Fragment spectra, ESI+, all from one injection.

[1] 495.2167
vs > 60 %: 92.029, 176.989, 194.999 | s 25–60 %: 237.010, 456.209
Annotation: The ion is C32H31O5+. Possibly formed in the source. Some main peaks are unassigned, so the spectrum may be mixed.

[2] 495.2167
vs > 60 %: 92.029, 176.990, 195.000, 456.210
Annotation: The ion is C32H31O5+. Possibly formed in the source. Some main peaks are unassigned, so the spectrum may be mixed.

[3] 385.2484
vs > 60 %: 123.055 [C6H7N2O+], 385.250 [C23H33N2O3+ precursor] | m 5–25 %: 92.030, 124.039 [C6H6NO2+]
Annotation: Ion formula probably C23H33N2O3+. Confidence 0.81.

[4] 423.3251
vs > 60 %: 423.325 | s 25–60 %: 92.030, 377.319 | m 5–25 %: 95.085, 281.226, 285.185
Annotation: The ion is C29H43O2+.

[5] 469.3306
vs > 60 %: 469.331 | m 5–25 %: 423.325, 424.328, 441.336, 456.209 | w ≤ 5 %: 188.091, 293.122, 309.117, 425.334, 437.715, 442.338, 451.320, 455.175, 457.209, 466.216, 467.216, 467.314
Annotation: The ion is C30H45O4+. Possibly formed in the source.

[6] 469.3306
vs > 60 %: 469.331 [C30H45O4+ precursor] | s 25–60 %: 135.117 [C10H15+], 189.164 [C14H21+], 451.319 | m 5–25 %: 81.070 [C6H9+], 83.086 [C6H11+], 92.027, 93.070 [C7H9+], 95.086 [C7H11+], 105.070 [C8H9+], 107.086 [C8H11+], 109.101 [C8H13+], 119.085 [C9H11+], 121.101 [C9H13+], 123.117 [C9H15+], 133.101 [C10H13+], 147.117 [C11H15+], 149.133 [C11H17+], 161.132 [C12H17+], 163.148 [C12H19+], 173.133 [C13H17+], 175.148 [C13H19+], 187.148 [C14H19+], 191.179 [C14H23+], 201.164 [C15H21+], 203.180 [C15H23+], 273.185 [C18H25O2+], 423.325 [C29H43O2+]
Annotation: C30H45O4+; most likely C30H44O4 as [M+H]+. No structure assigned. Confidence 0.72.

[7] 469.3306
vs > 60 %: 469.330 [C30H45O4+ precursor] | s 25–60 %: 92.025 [C6H4O+•], 135.117 [C10H15+], 189.164 [C14H21+], 451.318 | m 5–25 %: 92.031, 95.086 [C7H11+], 119.086 [C9H11+], 191.180, 203.179 [C15H23+]
Annotation: [M+H]+ of C30H44O4; a weak lead is 3-oxoglycyrrhetinic acid, CC1(C(=O)O)CCC2(C)CCC3(C)C(=CC(=O)C4C5(C)CCC(=O)C(C)(C)C5CCC43C)C2C1 or something close to it. Confidence 0.53.
Chance of each structure: 3-oxoglycyrrhetinic acid, CC1(C(=O)O)CCC2(C)CCC3(C)C(=CC(=O)C4C5(C)CCC(=O)C(C)(C)C5CCC43C)C2C1 as [M+H]+, p=0.23 | Glabrolide, CC12CC(OC1=O)C1(C)CCC3(C)C(=CC(=O)C4C5(C)CCC(O)C(C)(C)C5CCC43C)C1C2 as [M+H]+, p=0.11 | Isoglabrolide, CC12CCC3(C)CCC4(C)C(=CC(=O)C5C6(C)CCC(O)C(C)(C)C6CCC54C)C3(C1)OC2=O as [M+H]+, p=0.05 | CC1(C)CCC23CCC4(C)C(CCC5C6(C)C=C(O)C(=O)C(C)(C)C6CCC54C)C2C1OC3=O as [M+H]+, p=0.05 | 18alpha-Hydroxyglycyrrhetic acid, CC1(C(=O)O)CCC2(C)CCC3(C)C(=CC(=O)C4C5(C)CCC(O)C(C)(C)C5CCC43C)C2(O)C1 as [M+H-H2O]+, p=0.05 | other, p=0.51

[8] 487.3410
vs > 60 %: 469.333 | s 25–60 %: 85.029 [C4H5O2+], 92.025 [C6H4O+•], 95.086 [C7H11+], 135.117 [C10H15+], 189.164 [C14H21+], 487.341 [C30H47O5+ precursor]
Annotation: The ion is C30H47O5+. Class: Prenol lipids. Possibly formed in the source. Confidence 1.00.

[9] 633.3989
vs > 60 %: 469.330 [C30H45O4+] | s 25–60 %: 95.086 [C7H11+], 163.148 [C12H19+], 189.164 [C14H21+] | m 5–25 %: 71.050 [C4H7O+], 85.029 [C4H5O2+], 92.029, 93.070 [C7H9+], 105.070 [C8H9+], 107.086 [C8H11+], 109.101 [C8H13+], 119.085 [C9H11+], 121.101 [C9H13+], 133.101 [C10H13+], 135.117 [C10H15+], 147.116 [C11H15+], 149.132 [C11H17+], 161.132 [C12H17+], 175.148 [C13H19+], 177.163 [C13H21+], 191.179 [C14H23+], 201.164 [C15H21+], 203.180 [C15H23+], 263.163 [C16H23O3+], 373.236 [C23H33O4+], 423.326 [C29H43O2+], 451.319, 487.339
Annotation: C36H57O9+; most likely C36H56O9 as [M+H]+. No structure assigned. Confidence 0.88.
Chance of each structure for C36H56O9 [M+H]+: CC1CCC2(C(=O)O)CCC3(C(=O)O)C(=CCC4C5(C)CCC(OC6OC(C)C(O)C(O)C6O)C(C)(C)C5CCC43C)C2C1C, p=0.15 | Calenduloside E, CC1(C)CCC2(C(=O)O)CCC3(C)C(=CCC4C5(C)CCC(OC6OC(C(=O)O)C(O)C(O)C6O)C(C)(C)C5CCC43C)C2C1, p=0.06 | other, p=0.79

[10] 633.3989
vs > 60 %: 469.330 [C30H45O4+] | m 5–25 %: 71.050 [C4H7O+], 85.029 [C4H5O2+], 92.027, 93.070 [C7H9+], 95.086 [C7H11+], 107.085 [C8H11+], 109.101 [C8H13+], 119.085 [C9H11+], 121.101 [C9H13+], 133.101 [C10H13+], 135.117 [C10H15+], 147.117 [C11H15+], 149.133 [C11H17+], 163.148 [C12H19+], 175.148 [C13H19+], 177.164 [C13H21+], 189.163 [C14H21+], 191.179 [C14H23+], 201.164 [C15H21+], 203.179 [C15H23+], 233.153 [C15H21O2+], 263.164 [C16H23O3+], 423.326 [C29H43O2+], 451.320 [C30H43O3+], 487.339 | w ≤ 5 %: 173.132 [C13H17+], 373.236
Annotation: C36H57O9+; most likely C36H56O9 as [M+H]+. No structure assigned. Confidence 0.87.
Chance of each structure for C36H56O9 [M+H]+: CC1CCC2(C(=O)O)CCC3(C(=O)O)C(=CCC4C5(C)CCC(OC6OC(C)C(O)C(O)C6O)C(C)(C)C5CCC43C)C2C1C, p=0.15 | Calenduloside E, CC1(C)CCC2(C(=O)O)CCC3(C)C(=CCC4C5(C)CCC(OC6OC(C(=O)O)C(O)C(O)C6O)C(C)(C)C5CCC43C)C2C1, p=0.06 | other, p=0.79

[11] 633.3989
vs > 60 %: 469.332 [C30H45O4+] | s 25–60 %: 121.101 [C9H13+] | m 5–25 %: 85.029 [C4H5O2+], 95.086 [C7H11+], 107.086 [C8H11+], 135.117 [C10H15+], 163.148 [C12H19+], 189.164 [C14H21+], 423.326 [C29H43O2+]
Annotation: C36H57O9+; most likely C36H56O9 as [M+H]+. No structure assigned. Confidence 0.85.

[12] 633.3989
vs > 60 %: 469.331 [C30H45O4+] | s 25–60 %: 85.029 [C4H5O2+] | m 5–25 %: 95.086 [C7H11+], 121.101 [C9H13+], 163.148 [C12H19+], 189.163 [C14H21+]
Annotation: C36H57O9+; most likely C36H56O9 as [M+H]+. No structure assigned. Confidence 0.85.

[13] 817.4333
vs > 60 %: 469.331 [C30H45O4+] | s 25–60 %: 470.334, 476.723, 487.341, 495.217, 633.399 | m 5–25 %: 423.325 [C29H43O2+], 424.328, 441.336 [C29H45O3+], 456.209, 471.337, 477.224 [C27H34NaO6+], 477.725, 478.744, 484.709, 488.344, 496.217, 497.239 [C25H37O10+], 534.224, 565.355 [C26H54NaO11+], 634.402, 711.413 [C41H59O10+], 812.478, 813.481, 814.423, 815.427, 817.433 | w ≤ 5 %: 547.344 [C26H52NaO10+]
Annotation: C42H66NaO14+; most likely C42H66O14 as [M+Na]+. No structure assigned. Confidence 0.77.

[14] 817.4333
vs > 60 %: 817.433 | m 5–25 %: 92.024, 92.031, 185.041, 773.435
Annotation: The ion is C42H66NaO14+. A better scan would help confirm this.

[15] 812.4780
vs > 60 %: 469.330 [C30H45O4+] | s 25–60 %: 423.325 [C29H43O2+] | m 5–25 %: 71.050 [C4H7O+], 85.029 [C4H5O2+], 95.086 [C7H11+], 107.086 [C8H11+], 109.101 [C8H13+], 119.085 [C9H11+], 121.101 [C9H13+], 135.117 [C10H15+], 149.133 [C11H17+], 161.133 [C12H17+], 163.148 [C12H19+], 175.148 [C13H19+], 189.163 [C14H21+], 191.179 [C14H23+], 201.164 [C15H21+], 203.180 [C15H23+], 263.163 [C16H23O3+], 377.320 [C28H41+], 451.319, 487.340, 633.398 [C36H57O9+] | w ≤ 5 %: 81.070 [C6H9+], 93.070 [C7H9+], 147.117 [C11H15+], 187.148 [C14H19+], 355.226 [C23H31O3+]
Annotation: Likely CC1CCC2(C(=O)OC3OC(CO)C(O)C(O)C3O)CCC3(C(=O)O)C(=CCC4C5(C)CCC(OC6OC(C)C(O)C(O)C6O)C(C)(C)C5CCC43C)C2C1C or a close isomer (C42H66O14, [M+NH4]+). Class: Prenol lipids. Confidence 0.77.
